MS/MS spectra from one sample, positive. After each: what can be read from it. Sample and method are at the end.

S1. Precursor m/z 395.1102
157.049 | 260 [C7H9O4+],
178.054 | 255,
184.111 | 224,
201.068 | 229,
209.986 | 286,
280.070 | 229,
332.060 | 250,
349.137 | 255,
358.107 | 260,
365.060 | 2061 [C18H14NaO7+ loss of C2H6],
366.059 | 495,
375.194 | 536,
380.082 | 760 [C19H17NaO7+•],
395.110 | 10000 [C20H20NaO7+ precursor]
ID: Ion formula probably C20H20NaO7+. Class: Flavonoids. Retention 342 s.
Ranked candidates for C20H20O7 [M+Na]+: Quercetin Pentamethyl Ether, COc1cc(OC)c2c(=O)c(OC)c(-c3ccc(OC)c(OC)c3)oc2c1, p=7% | 6,8-dimethoxy-2-(2,3,5-trimethoxyphenyl)chromen-4-one, COc1cc(OC)c(OC)c(-c2cc(=O)c3cc(OC)cc(OC)c3o2)c1, p=3% | other, p=90%

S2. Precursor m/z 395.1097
293.105 | 103,
350.038 | 112,
365.063 | 2615 [C18H14NaO7+ loss of C2H6],
366.065 | 433,
380.087 | 664 [C19H17NaO7+•],
381.089 | 101,
395.110 | 10000 [C20H20NaO7+ precursor]
ID: [M+Na]+ of C20H20O7; probably Tangeritin, COc1ccc(-c2cc(=O)c3c(OC)c(OC)c(OC)c(OC)c3o2)cc1 or a near isomer. Class: Flavonoids. Retention 340 s.
Ranked candidates for C20H20O7 [M+Na]+: Tangeritin, COc1ccc(-c2cc(=O)c3c(OC)c(OC)c(OC)c(OC)c3o2)cc1, p=40% | 5,6,7,8-tetramethoxy-2-(2-methoxyphenyl)chromen-4-one, COc1ccccc1-c1cc(=O)c2c(OC)c(OC)c(OC)c(OC)c2o1, p=5% | Sinensetin, COc1ccc(-c2cc(=O)c3c(OC)c(OC)c(OC)cc3o2)cc1OC, p=4% | other, p=51%

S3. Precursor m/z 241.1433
107.086 | 5776 [C8H11+],
119.088 | 792,
131.048 | 1686 [C9H7O+],
135.079 | 10000 [C9H11O+],
163.076 | 9307,
164.076 | 735,
181.121 | 7520 [C11H17O2+ loss of C2H4O2],
187.039 | 1542,
189.058 | 1023,
191.108 | 1326,
195.106 | 1484,
201.055 | 3213,
209.116 | 3416 [C12H17O3+ loss of CH4O],
241.141 | 3313 [C13H21O4+ precursor]
ID: Ion formula probably C13H21O4+. A better scan would help confirm this. Retention 341 s.

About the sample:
Organism: Citrus sinensis
Mass spectrometer: maXis 4G
Preparation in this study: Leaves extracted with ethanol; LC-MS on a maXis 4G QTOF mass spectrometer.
Extract: ethanol
Method: maXis 4G LC-MS
Material: leaf
Dataset: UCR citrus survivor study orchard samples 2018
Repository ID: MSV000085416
